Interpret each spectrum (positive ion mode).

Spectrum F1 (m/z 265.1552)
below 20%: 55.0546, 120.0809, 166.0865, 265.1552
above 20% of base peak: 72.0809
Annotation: Likely Valylphenylalanine, CC(C)C(N)C(=O)NC(Cc1ccccc1)C(=O)O or a close isomer (C14H20N2O3, [M+H]+). Retention 218 s.
Peak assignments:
  55.0546 C4H7+
  72.0809 C4H10N+ loss of C10H11NO3
  120.0809 C8H10N+ loss of C6H11NO3
  166.0865 C9H12NO2+ loss of C5H9NO
  265.1552 C14H21N2O3+ precursor
Structure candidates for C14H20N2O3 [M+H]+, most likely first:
  Valylphenylalanine, CC(C)C(N)C(=O)NC(Cc1ccccc1)C(=O)O (0.77)
  not listed (0.23)

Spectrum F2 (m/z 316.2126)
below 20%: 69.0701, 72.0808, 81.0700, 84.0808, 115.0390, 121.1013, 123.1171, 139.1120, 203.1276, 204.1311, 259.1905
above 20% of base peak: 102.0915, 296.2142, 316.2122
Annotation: Likely formula C16H29NO5 ([M+H]+, ion C16H30NO5+). Retention 220 s.
Peak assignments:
  69.0701 C5H9+
  72.0808 C4H10N+
  81.0700 C6H9+
  84.0808 C5H10N+
  102.0915 C5H12NO+
  115.0390 C5H7O3+
  121.1013 C9H13+ loss of C7H17NO5
  123.1171 C9H15+ loss of C7H15NO5
  139.1120 C9H15O+ loss of C7H15NO4
  203.1276 C10H19O4+ loss of C6H11NO
  259.1905 C14H27O4+ loss of C2H3NO
  316.2122 C16H30NO5+ precursor

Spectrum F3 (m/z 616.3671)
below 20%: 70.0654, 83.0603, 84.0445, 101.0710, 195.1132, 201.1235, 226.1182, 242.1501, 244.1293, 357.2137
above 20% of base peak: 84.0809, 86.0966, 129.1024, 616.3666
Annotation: Tentative composition C27H50N7O9+. Retention 221 s.
Peak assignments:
  70.0654 C4H8N+
  83.0603 C4H7N2+
  84.0445 C4H6NO+
  84.0809 C5H10N+
  86.0966 C5H12N+
  101.0710 C4H9N2O+
  129.1024 C6H13N2O+
  195.1132 C10H15N2O2+
  201.1235 C9H17N2O3+
  226.1182 C10H16N3O3+
  242.1501 C11H20N3O3+
  244.1293 C10H18N3O4+
  616.3666 C27H50N7O9+ precursor

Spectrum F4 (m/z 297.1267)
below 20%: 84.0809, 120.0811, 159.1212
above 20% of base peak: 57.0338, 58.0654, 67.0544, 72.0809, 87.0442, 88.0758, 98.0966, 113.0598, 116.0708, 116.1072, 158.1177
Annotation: Likely H-Met-Phe-OH, CSCCC(N)C(=O)NC(Cc1ccccc1)C(=O)O or a close isomer (C14H20N2O3S, [M+H]+). This scan alone may not settle the call. Retention 221 s.
Peak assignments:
  57.0338 C3H5O+
  58.0654 C3H8N+
  67.0544 C5H7+
  72.0809 C4H10N+
  84.0809 C5H10N+
  87.0442 C4H7O2+
  88.0758 C4H10NO+
  98.0966 C6H12N+ loss of C8H9NO3S
  113.0598 C6H9O2+ loss of C8H12N2OS
  116.0708 C5H10NO2+ loss of C9H11NOS
  116.1072 C6H14NO+ loss of C8H7NO2S
  120.0811 C8H10N+ loss of C6H11NO3S
  158.1177 C8H16NO2+ loss of C6H5NOS
Structure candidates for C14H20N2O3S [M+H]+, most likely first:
  H-Met-Phe-OH, CSCCC(N)C(=O)NC(Cc1ccccc1)C(=O)O (0.82)
  not listed (0.18)

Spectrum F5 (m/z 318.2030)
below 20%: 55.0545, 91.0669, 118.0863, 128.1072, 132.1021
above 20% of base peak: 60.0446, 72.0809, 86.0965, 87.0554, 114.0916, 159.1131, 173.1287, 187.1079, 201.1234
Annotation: Tentatively Ser-Val-Leu, CC(C)CC(NC(=O)C(NC(=O)C(N)CO)C(C)C)C(=O)O or a related isomer (C14H27N3O5, [M+H]+). Retention 223 s.
Peak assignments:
  55.0545 C4H7+
  60.0446 C2H6NO+
  72.0809 C4H10N+
  86.0965 C5H12N+
  87.0554 C3H7N2O+
  114.0916 C6H12NO+
  118.0863 C5H12NO2+
  128.1072 C7H14NO+ loss of C7H14N2O4
  132.1021 C6H14NO2+ loss of C8H14N2O3
  159.1131 C7H15N2O2+ loss of C7H13NO3
  173.1287 C8H17N2O2+ loss of C6H11NO3
  187.1079 C8H15N2O3+ loss of C6H13NO2
  201.1234 C9H17N2O3+ loss of C5H11NO2
Structure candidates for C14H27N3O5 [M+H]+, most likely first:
  Ser-Val-Ile, CCC(C)C(NC(=O)C(NC(=O)C(N)CO)C(C)C)C(=O)O (0.20)
  Ser-Val-Leu, CC(C)CC(NC(=O)C(NC(=O)C(N)CO)C(C)C)C(=O)O (0.15)
  Ser-Leu-Val, CC(C)CC(NC(=O)C(N)CO)C(=O)NC(C(=O)O)C(C)C (0.07)
  not listed (0.58)

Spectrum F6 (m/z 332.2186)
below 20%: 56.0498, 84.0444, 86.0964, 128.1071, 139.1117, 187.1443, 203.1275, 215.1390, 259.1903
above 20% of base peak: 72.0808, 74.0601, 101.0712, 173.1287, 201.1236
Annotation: Likely formula C15H29N3O5 ([M+H]+, ion C15H30N3O5+). Retention 223 s.
Peak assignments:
  56.0498 C3H6N+
  72.0808 C4H10N+
  74.0601 C3H8NO+
  84.0444 C4H6NO+
  86.0964 C5H12N+
  101.0712 C4H9N2O+
  128.1071 C7H14NO+
  139.1117 C9H15O+ loss of C6H15N3O4
  173.1287 C8H17N2O2+ loss of C7H13NO3
  187.1443 C9H19N2O2+ loss of C6H11NO3
  201.1236 C9H17N2O3+ loss of C6H13NO2
  215.1390 C10H19N2O3+ loss of C5H11NO2
  259.1903 C14H27O4+ loss of CH3N3O
Structure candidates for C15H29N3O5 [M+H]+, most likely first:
  Thr-Val-Leu, CC(C)CC(NC(=O)C(NC(=O)C(N)C(C)O)C(C)C)C(=O)O (0.20)
  Thr-Val-Ile, CCC(C)C(NC(=O)C(NC(=O)C(N)C(C)O)C(C)C)C(=O)O (0.14)
  not listed (0.66)

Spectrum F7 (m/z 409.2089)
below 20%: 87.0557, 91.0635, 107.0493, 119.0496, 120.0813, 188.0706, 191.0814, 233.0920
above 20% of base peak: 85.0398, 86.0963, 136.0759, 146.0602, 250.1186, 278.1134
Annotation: Tentatively Asn-Tyr-Ile, CCC(C)C(NC(=O)C(Cc1ccc(O)cc1)NC(=O)C(N)CC(N)=O)C(=O)O or a related isomer (C19H28N4O6, [M+H]+). Retention 224 s.
Peak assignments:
  85.0398 C3H5N2O+
  86.0963 C5H12N+
  87.0557 C3H7N2O+
  107.0493 C7H7O+
  119.0496 C8H7O+
  120.0813 C8H10N+
  136.0759 C8H10NO+
  146.0602 C9H8NO+
  188.0706 C11H10NO2+
  191.0814 C10H11N2O2+
  233.0920 C12H13N2O3+ loss of C7H16N2O3
  250.1186 C12H16N3O3+ loss of C7H13NO3
  278.1134 C13H16N3O4+ loss of C6H13NO2
Structure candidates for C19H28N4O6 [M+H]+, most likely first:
  Asn-Tyr-Leu, CC(C)CC(NC(=O)C(Cc1ccc(O)cc1)NC(=O)C(N)CC(N)=O)C(=O)O (0.07)
  Asn-Tyr-Ile, CCC(C)C(NC(=O)C(Cc1ccc(O)cc1)NC(=O)C(N)CC(N)=O)C(=O)O (0.04)
  not listed (0.89)

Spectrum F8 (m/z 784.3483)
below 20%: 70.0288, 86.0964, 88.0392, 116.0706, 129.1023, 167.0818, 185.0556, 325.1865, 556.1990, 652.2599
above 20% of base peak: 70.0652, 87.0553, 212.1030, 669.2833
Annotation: Low-mass fragments fit 167.0818 C8H11N2O2+, 129.1023 C6H13N2O+, 116.0706 C5H10NO2+, 88.0392 C3H6NO2+, 87.0553 C3H7N2O+, 86.0964 C5H12N+, 70.0652 C4H8N+, 70.0288 C3H4NO+. No confident formula. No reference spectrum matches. Retention 225 s.

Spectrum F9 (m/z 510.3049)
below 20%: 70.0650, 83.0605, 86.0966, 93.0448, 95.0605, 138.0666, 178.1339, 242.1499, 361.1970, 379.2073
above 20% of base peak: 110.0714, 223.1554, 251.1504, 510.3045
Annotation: Likely formula C23H39N7O6 ([M+H]+, ion C23H40N7O6+). Retention 225 s.
Peak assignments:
  83.0605 C4H7N2+
  86.0966 C5H12N+
  93.0448 C5H5N2+
  95.0605 C5H7N2+
  110.0714 C5H8N3+
  138.0666 C6H8N3O+
  178.1339 C10H16N3+
  223.1554 C11H19N4O+
  242.1499 C11H20N3O3+
  361.1970 C17H25N6O3+ loss of C6H15NO3
  510.3045 C23H40N7O6+ precursor

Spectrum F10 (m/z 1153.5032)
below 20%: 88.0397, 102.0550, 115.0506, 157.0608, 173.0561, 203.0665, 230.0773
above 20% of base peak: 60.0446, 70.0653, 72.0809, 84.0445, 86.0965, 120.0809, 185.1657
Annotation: Tentative composition C48H73N12O21+. Retention 226 s.
Peak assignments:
  60.0446 C2H6NO+
  70.0653 C4H8N+
  72.0809 C4H10N+
  84.0445 C4H6NO+
  86.0965 C5H12N+
  88.0397 C3H6NO2+
  102.0550 C4H8NO2+
  115.0506 C4H7N2O2+
  120.0809 C8H10N+
  157.0608 C6H9N2O3+
  173.0561 C6H9N2O4+
  185.1657 C10H21N2O+
  203.0665 C7H11N2O5+
  230.0773 C8H12N3O5+

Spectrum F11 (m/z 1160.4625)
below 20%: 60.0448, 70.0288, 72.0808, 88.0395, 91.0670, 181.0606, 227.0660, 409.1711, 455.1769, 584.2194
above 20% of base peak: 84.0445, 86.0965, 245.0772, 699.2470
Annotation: Low-mass fragments fit 88.0395 C3H6NO2+, 86.0965 C5H12N+, 84.0445 C4H6NO+, 72.0808 C4H10N+, 70.0288 C3H4NO+, 60.0448 C2H6NO+. No confident formula. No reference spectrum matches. Retention 227 s.

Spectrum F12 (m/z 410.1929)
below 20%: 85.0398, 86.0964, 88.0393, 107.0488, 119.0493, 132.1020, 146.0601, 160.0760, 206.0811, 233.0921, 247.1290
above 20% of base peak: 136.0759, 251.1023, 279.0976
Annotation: Tentatively Tyr-Ile-Asp, CCC(C)C(NC(=O)C(N)Cc1ccc(O)cc1)C(=O)NC(CC(=O)O)C(=O)O or a related isomer (C19H27N3O7, [M+H]+). Retention 227 s.
Peak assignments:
  85.0398 C3H5N2O+
  86.0964 C5H12N+
  88.0393 C3H6NO2+
  107.0488 C7H7O+
  119.0493 C8H7O+
  132.1020 C6H14NO2+
  136.0759 C8H10NO+
  146.0601 C9H8NO+
  160.0760 C10H10NO+
  206.0811 C11H12NO3+
  233.0921 C12H13N2O3+ loss of C7H15NO4
  247.1290 C10H19N2O5+ loss of C9H9NO2
  251.1023 C12H15N2O4+ loss of C7H13NO3
  279.0976 C13H15N2O5+ loss of C6H13NO2

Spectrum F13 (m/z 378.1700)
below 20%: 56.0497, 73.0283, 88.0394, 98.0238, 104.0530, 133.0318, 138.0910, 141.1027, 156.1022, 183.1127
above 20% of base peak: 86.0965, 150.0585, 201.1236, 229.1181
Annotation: Tentatively Asp-Leu-Met, CSCCC(NC(=O)C(CC(C)C)NC(=O)C(N)CC(=O)O)C(=O)O or a related isomer (C15H27N3O6S, [M+H]+). Likely class: Polypeptides. Retention 227 s.
Peak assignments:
  56.0497 C3H6N+
  73.0283 C3H5O2+
  86.0965 C5H12N+
  88.0394 C3H6NO2+
  98.0238 C4H4NO2+
  104.0530 C4H10NS+
  133.0318 C5H9O2S+
  141.1027 C7H13N2O+
  150.0585 C5H12NO2S+
  156.1022 C8H14NO2+
  183.1127 C9H15N2O2+ loss of C6H13NO4S
  201.1236 C9H17N2O3+ loss of C6H11NO3S
  229.1181 C10H17N2O4+ loss of C5H11NO2S
Structure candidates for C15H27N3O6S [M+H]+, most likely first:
  Asp-Leu-Met, CSCCC(NC(=O)C(CC(C)C)NC(=O)C(N)CC(=O)O)C(=O)O (0.18)
  Asp-Ile-Met, CCC(C)C(NC(=O)C(N)CC(=O)O)C(=O)NC(CCSC)C(=O)O (0.05)
  not listed (0.77)

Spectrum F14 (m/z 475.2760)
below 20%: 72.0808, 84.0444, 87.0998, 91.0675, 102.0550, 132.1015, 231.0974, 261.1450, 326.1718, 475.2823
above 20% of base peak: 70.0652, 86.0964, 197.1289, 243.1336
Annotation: Likely formula C21H38N4O8 ([M+H]+, ion C21H39N4O8+). Retention 229 s.
Peak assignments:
  70.0652 C4H8N+
  72.0808 C4H10N+
  84.0444 C4H6NO+
  86.0964 C5H12N+
  102.0550 C4H8NO2+
  132.1015 C6H14NO2+
  197.1289 C10H17N2O2+
  231.0974 C9H15N2O5+
  243.1336 C11H19N2O4+
  261.1450 C11H21N2O5+
  326.1718 C15H24N3O5+ loss of C6H15NO3
  475.2823 C21H39N4O8+ precursor

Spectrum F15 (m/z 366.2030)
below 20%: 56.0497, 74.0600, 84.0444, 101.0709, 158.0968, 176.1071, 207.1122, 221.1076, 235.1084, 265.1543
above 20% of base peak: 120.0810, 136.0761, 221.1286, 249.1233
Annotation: Tentatively Thr-Phe-Val, CC(C)C(NC(=O)C(Cc1ccccc1)NC(=O)C(N)C(C)O)C(=O)O or a related isomer (C18H27N3O5, [M+H]+). Retention 229 s.
Peak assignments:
  56.0497 C3H6N+
  74.0600 C3H8NO+
  84.0444 C4H6NO+
  101.0709 C4H9N2O+
  120.0810 C8H10N+
  136.0761 C8H10NO+
  158.0968 C11H12N+
  176.1071 C11H14NO+ loss of C7H14N2O4
  207.1122 C11H15N2O2+ loss of C7H13NO3
  221.1076 C15H13N2+ loss of C3H15NO5
  221.1286 C12H17N2O2+ loss of C6H11NO3
  235.1084 C12H15N2O3+ loss of C6H13NO2
  249.1233 C13H17N2O3+ loss of C5H11NO2
  265.1543 C14H21N2O3+ loss of C4H7NO2
Structure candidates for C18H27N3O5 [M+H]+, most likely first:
  Thr-Phe-Val, CC(C)C(NC(=O)C(Cc1ccccc1)NC(=O)C(N)C(C)O)C(=O)O (0.70)
  not listed (0.30)

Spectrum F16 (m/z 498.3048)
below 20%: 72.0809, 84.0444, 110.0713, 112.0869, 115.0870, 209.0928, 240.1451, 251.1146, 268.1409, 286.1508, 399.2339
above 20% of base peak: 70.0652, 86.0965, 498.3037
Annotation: Likely formula C22H39N7O6 ([M+H]+, ion C22H40N7O6+). Retention 232 s.
Peak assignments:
  70.0652 C4H8N+
  72.0809 C4H10N+
  84.0444 C4H6NO+
  86.0965 C5H12N+
  110.0713 C5H8N3+
  112.0869 C5H10N3+
  115.0870 C5H11N2O+
  209.0928 C10H13N2O3+
  251.1146 C11H15N4O3+
  268.1409 C11H18N5O3+
  286.1508 C11H20N5O4+
  399.2339 C17H31N6O5+ loss of C5H9NO
  498.3037 C22H40N7O6+ precursor
Structure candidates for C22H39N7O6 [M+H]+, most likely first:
  CC(C)CC(NC(=O)C(CCCNC(=N)N)NC(=O)C1CCC(=O)N1)C(=O)NC(C(=O)O)C(C)C (in silico) (0.12)
  not listed (0.88)

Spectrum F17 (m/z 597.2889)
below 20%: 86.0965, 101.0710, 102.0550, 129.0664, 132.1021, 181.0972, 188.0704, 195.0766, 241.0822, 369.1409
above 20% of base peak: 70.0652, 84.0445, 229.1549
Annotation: Likely formula C26H40N6O10 ([M+H]+, ion C26H41N6O10+). Retention 233 s.
Peak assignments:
  70.0652 C4H8N+
  84.0445 C4H6NO+
  86.0965 C5H12N+
  101.0710 C4H9N2O+
  102.0550 C4H8NO2+
  129.0664 C5H9N2O2+
  181.0972 C9H13N2O2+
  229.1549 C11H21N2O3+
  241.0822 C10H13N2O5+
  369.1409 C15H21N4O7+

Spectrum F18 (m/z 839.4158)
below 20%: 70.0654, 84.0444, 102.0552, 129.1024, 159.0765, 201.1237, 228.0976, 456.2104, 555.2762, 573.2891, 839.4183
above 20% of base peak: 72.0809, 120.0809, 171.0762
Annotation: Tentative composition C35H60N8NaO14+. This ion alone may not settle the call. Retention 236 s.
Peak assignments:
  70.0654 C4H8N+
  72.0809 C4H10N+
  84.0444 C4H6NO+
  102.0552 C4H8NO2+
  120.0809 C8H10N+
  129.1024 C6H13N2O+
  159.0765 C6H11N2O3+
  171.0762 C7H11N2O3+
  201.1237 C9H17N2O3+
  839.4183 C35H60N8NaO14+ precursor

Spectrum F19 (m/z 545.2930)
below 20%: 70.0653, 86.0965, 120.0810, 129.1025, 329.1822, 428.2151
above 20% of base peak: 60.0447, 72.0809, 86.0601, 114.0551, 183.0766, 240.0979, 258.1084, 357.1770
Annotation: Likely formula C23H40N6O9 ([M+H]+, ion C23H41N6O9+). Retention 239 s.
Peak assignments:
  60.0447 C2H6NO+
  70.0653 C4H8N+
  72.0809 C4H10N+
  86.0601 C4H8NO+
  86.0965 C5H12N+
  114.0551 C5H8NO2+
  120.0810 C8H10N+
  129.1025 C6H13N2O+
  183.0766 C8H11N2O3+
  240.0979 C10H14N3O4+
  258.1084 C10H16N3O5+
  357.1770 C15H25N4O6+ loss of C8H16N2O3
  428.2151 C18H30N5O7+ loss of C5H11NO2
Structure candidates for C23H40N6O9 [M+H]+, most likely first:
  CC(=O)NC(C)C(=O)NC(CO)C(=O)NCC(=O)NC(C(=O)NC(C)C(=O)NC(C(=O)O)C(C)C)C(C)C (in silico) (0.18)
  not listed (0.82)

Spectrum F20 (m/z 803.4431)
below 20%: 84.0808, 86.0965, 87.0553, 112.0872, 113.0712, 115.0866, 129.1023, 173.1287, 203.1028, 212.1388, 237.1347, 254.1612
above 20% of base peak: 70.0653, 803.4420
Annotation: Tentative composition C37H59N10O10+. Retention 239 s.
Peak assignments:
  70.0653 C4H8N+
  84.0808 C5H10N+
  86.0965 C5H12N+
  87.0553 C3H7N2O+
  112.0872 C5H10N3+
  113.0712 C5H9N2O+
  115.0866 C5H11N2O+
  129.1023 C6H13N2O+
  173.1287 C8H17N2O2+
  203.1028 C8H15N2O4+
  212.1388 C10H18N3O2+
  237.1347 C11H17N4O2+
  803.4420 C37H59N10O10+ precursor

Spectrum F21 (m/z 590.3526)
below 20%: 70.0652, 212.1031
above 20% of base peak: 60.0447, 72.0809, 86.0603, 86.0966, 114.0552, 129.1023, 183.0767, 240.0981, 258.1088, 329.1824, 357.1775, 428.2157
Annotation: Low-mass fragments fit 129.1023 C6H13N2O+, 114.0552 C5H8NO2+, 86.0966 C5H12N+, 86.0603 C4H8NO+, 72.0809 C4H10N+, 70.0652 C4H8N+, 60.0447 C2H6NO+. No confident formula. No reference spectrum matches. Retention 240 s.

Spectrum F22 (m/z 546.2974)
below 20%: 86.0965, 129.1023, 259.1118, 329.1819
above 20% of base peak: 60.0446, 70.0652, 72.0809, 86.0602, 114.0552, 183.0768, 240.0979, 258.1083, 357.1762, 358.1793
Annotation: Likely formula C23H40N6O9 ([M+H]+, ion C23H41N6O9+). The selected precursor is its M+1 isotope peak. Retention 240 s.

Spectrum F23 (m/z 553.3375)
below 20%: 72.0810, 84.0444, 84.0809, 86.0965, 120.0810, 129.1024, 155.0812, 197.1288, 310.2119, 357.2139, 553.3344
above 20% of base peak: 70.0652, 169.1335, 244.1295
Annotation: Low-mass fragments fit 129.1024 C6H13N2O+, 120.0810 C8H10N+, 86.0965 C5H12N+, 84.0809 C5H10N+, 70.0652 C4H8N+. No confident formula. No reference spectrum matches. Retention 240 s.

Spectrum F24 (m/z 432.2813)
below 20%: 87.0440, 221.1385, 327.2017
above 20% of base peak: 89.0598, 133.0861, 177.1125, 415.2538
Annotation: Likely Nonaethylene glycol, OCCOCCOCCOCCOCCOCCOCCOCCOCCO (C18H38O10, [M+NH4]+). Retention 240 s.
Peak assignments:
  87.0440 C4H7O2+
  89.0598 C4H9O2+
  133.0861 C6H13O3+
  177.1125 C8H17O4+
  221.1385 C10H21O5+
  415.2538 C18H39O10+ loss of NH3
Structure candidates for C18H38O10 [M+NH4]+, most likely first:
  Nonaethylene glycol, OCCOCCOCCOCCOCCOCCOCCOCCOCCO (0.88)
  not listed (0.12)

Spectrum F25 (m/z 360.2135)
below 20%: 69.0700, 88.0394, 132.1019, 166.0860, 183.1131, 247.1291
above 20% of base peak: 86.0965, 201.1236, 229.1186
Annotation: Tentatively Leu-Asp-Ile, CCC(C)C(NC(=O)C(CC(=O)O)NC(=O)C(N)CC(C)C)C(=O)O or a related isomer (C16H29N3O6, [M+H]+). Retention 242 s.
Peak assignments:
  69.0700 C5H9+
  86.0965 C5H12N+
  132.1019 C6H14NO2+
  166.0860 C9H12NO2+ loss of C7H18N2O4
  183.1131 C9H15N2O2+ loss of C7H15NO4
  201.1236 C9H17N2O3+ loss of C7H13NO3
  229.1186 C10H17N2O4+ loss of C6H13NO2
  247.1291 C10H19N2O5+ loss of C6H11NO
Structure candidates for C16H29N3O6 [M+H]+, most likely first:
  Ile-Asp-Ile, CCC(C)C(N)C(=O)NC(CC(=O)O)C(=O)NC(C(=O)O)C(C)CC (0.13)
  Leu-Asp-Ile, CCC(C)C(NC(=O)C(CC(=O)O)NC(=O)C(N)CC(C)C)C(=O)O (0.08)
  Ile-Asp-Leu, CCC(C)C(N)C(=O)NC(CC(=O)O)C(=O)NC(CC(C)C)C(=O)O (0.06)
  Leu-Asp-Leu, CC(C)CC(N)C(=O)NC(CC(=O)O)C(=O)NC(CC(C)C)C(=O)O (0.06)
  not listed (0.67)

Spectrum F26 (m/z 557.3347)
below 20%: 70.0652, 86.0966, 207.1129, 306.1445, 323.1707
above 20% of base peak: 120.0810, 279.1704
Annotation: Tentative composition C30H45N4O6+. Retention 244 s.
Peak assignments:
  70.0652 C4H8N+
  86.0966 C5H12N+
  120.0810 C8H10N+
  279.1704 C15H23N2O3+
  306.1445 C15H20N3O4+
Structure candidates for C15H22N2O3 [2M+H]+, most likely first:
  H-Leu-Phe-OH, CC(C)CC(N)C(=O)NC(Cc1ccccc1)C(=O)O (0.30)
  H-Phe-Leu-OH, CC(C)CC(NC(=O)C(N)Cc1ccccc1)C(=O)O (0.12)
  H-Ile-Phe, CCC(C)C(N)C(=O)NC(Cc1ccccc1)C(=O)O (0.08)
  Phenylalanylisoleucine, CCC(C)C(NC(=O)C(N)Cc1ccccc1)C(=O)O (0.07)
  not listed (0.43)

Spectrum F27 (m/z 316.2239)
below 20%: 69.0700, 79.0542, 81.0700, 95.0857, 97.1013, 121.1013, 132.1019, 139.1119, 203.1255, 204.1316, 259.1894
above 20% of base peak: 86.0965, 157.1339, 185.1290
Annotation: Likely formula C15H29N3O4 ([M+H]+, ion C15H30N3O4+). Retention 244 s.
Peak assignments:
  69.0700 C5H9+
  79.0542 C6H7+
  81.0700 C6H9+
  86.0965 C5H12N+
  95.0857 C7H11+
  97.1013 C7H13+
  121.1013 C9H13+ loss of C6H17N3O4
  132.1019 C6H14NO2+ loss of C9H16N2O2
  139.1119 C9H15O+ loss of C6H15N3O3
  157.1339 C8H17N2O+ loss of C7H13NO3
  185.1290 C9H17N2O2+ loss of C6H13NO2

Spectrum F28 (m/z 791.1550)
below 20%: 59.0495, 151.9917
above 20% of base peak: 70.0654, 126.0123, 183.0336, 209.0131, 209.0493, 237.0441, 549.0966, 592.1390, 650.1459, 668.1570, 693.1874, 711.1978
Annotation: Precursor loses SO3 to 711.1978. Low-mass fragments fit 70.0654 C4H8N+, 59.0495 C3H7O+. No confident formula. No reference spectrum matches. Retention 245 s.

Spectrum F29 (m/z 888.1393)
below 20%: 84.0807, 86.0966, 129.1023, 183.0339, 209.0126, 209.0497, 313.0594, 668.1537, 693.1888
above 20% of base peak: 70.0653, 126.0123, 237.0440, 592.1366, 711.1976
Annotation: Low-mass fragments fit 129.1023 C6H13N2O+, 86.0966 C5H12N+, 84.0807 C5H10N+, 70.0653 C4H8N+. No confident formula. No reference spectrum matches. Retention 246 s.

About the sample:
Organism: Homo sapiens
Instrument: Q Exactive
Clinical group: cystic fibrosis
Treatment: before Trikafta
Dataset: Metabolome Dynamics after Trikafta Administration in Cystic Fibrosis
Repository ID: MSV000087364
